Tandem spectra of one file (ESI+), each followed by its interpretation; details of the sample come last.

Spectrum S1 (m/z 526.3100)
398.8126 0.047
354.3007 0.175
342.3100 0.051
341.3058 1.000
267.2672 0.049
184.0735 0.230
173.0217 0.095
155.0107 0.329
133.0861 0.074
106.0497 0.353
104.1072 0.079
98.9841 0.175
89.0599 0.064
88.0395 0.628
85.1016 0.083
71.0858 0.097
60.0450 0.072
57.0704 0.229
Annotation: By mass alone: 133.0861 C6H13O3+, 106.0497 C3H8NO3+, 104.1072 C5H14NO+, 89.0599 C4H9O2+, 88.0395 C3H6NO2+, 85.1016 C6H13+, 71.0858 C5H11+, 60.0450 C2H6NO+, 57.0704 C4H9+. RT = 462 s

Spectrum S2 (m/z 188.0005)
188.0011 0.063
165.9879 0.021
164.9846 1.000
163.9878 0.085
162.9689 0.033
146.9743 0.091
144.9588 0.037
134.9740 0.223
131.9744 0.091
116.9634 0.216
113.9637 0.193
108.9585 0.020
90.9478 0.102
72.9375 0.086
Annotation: Reads as inorganic or metal-containing ion. Estimated probability 0.80. RT = 476 s

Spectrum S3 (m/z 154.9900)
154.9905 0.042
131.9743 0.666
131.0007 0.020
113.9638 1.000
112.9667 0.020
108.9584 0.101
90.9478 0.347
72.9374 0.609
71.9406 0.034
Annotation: Reads as inorganic or metal-containing ion. Estimated probability 0.80. RT = 476 s

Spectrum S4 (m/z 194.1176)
194.1178 1.000 C11H16NO2+ (precursor)
188.9254 0.017
148.9765 0.020
136.0477 0.019
135.0442 0.628 C8H7O2+ (C3H9N lost)
131.0011 0.017
129.9791 0.019
112.9661 0.014
111.9686 0.026
107.0491 0.022
95.0854 0.014
58.0656 0.200 C3H8N+ (C8H8O2 lost)
Annotation: Tentatively (4-carboxyphenyl)methyl-trimethylazanium, C[N+](C)(C)Cc1ccc(C(=O)O)cc1 (C11H16NO2, [M]+). Estimated probability 0.57. RT = 484 s.
Possible structures for C11H16NO2 [M]+ (probability): (4-carboxyphenyl)methyl-trimethylazanium, C[N+](C)(C)Cc1ccc(C(=O)O)cc1: 0.57 | (3-carboxyphenyl)methyl-trimethylazanium, C[N+](C)(C)Cc1cccc(C(=O)O)c1: 0.06 | none of these: 0.37

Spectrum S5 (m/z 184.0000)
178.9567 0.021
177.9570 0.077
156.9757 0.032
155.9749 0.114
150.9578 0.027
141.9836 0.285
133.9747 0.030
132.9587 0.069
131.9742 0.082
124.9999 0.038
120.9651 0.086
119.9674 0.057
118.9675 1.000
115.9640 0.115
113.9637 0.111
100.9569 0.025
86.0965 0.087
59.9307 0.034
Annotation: Reads as inorganic or metal-containing ion. Estimated probability 0.80. RT = 488 s

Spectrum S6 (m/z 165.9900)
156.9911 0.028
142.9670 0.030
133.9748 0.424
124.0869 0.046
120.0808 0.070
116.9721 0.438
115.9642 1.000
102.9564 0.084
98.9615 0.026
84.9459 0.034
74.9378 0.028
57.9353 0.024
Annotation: Reads as inorganic or metal-containing ion. Estimated probability 0.80. RT = 489 s

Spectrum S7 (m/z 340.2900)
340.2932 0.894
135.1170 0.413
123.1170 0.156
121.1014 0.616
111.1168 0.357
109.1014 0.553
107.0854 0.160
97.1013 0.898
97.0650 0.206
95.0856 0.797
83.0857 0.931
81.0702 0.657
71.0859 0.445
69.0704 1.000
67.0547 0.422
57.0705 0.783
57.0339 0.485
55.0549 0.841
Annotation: By mass alone: 135.1170 C10H15+, 123.1170 C9H15+, 121.1014 C9H13+, 111.1168 C8H15+, 109.1014 C8H13+, 107.0854 C8H11+, 97.1013 C7H13+, 97.0650 C6H9O+, 95.0856 C7H11+, 83.0857 C6H11+, 81.0702 C6H9+, 71.0859 C5H11+, 69.0704 C5H9+, 67.0547 C5H7+, 57.0705 C4H9+, 57.0339 C3H5O+, 55.0549 C4H7+. RT = 491 s

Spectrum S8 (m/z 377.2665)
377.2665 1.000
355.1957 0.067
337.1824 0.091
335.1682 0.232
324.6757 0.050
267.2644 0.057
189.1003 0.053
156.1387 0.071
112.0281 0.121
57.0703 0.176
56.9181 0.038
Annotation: Tentative composition C21H38NaO4+. Another ion of the same compound would help confirm this. RT = 491 s

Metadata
Organism: Mus musculus
Instrument: Q Exactive
Study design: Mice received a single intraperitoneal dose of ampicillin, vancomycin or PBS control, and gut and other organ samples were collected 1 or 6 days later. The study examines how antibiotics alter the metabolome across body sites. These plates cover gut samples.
Sample: extract: methanol-water (1:1); material: jejunum; method: reverse phase C18, positive ESI, Q Exactive
Project: ABX 3D Mouse Plates 1-16
